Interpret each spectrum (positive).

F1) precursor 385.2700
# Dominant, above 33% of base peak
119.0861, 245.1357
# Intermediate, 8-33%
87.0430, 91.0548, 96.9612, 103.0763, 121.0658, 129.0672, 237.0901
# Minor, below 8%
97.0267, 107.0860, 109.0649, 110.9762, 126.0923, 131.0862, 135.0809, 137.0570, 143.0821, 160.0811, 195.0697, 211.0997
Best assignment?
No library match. No confident formula. Fragments with one fitting formula: 143.0821 C6H11N2O2+, 131.0862 C10H11+, 121.0658 C8H9O+, 119.0861 C9H11+, 103.0763 C5H11O2+, 91.0548 C7H7+.

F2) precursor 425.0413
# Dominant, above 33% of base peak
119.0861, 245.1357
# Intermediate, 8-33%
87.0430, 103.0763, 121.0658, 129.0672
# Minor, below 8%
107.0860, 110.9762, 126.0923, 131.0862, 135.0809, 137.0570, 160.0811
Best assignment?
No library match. No confident formula. Fragments with one fitting formula: 131.0862 C10H11+, 121.0658 C8H9O+, 119.0861 C9H11+, 103.0763 C5H11O2+.

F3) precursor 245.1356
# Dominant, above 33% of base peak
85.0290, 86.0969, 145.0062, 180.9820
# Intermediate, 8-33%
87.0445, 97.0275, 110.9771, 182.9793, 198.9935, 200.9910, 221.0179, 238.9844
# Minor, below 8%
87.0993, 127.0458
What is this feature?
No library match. No confident formula.
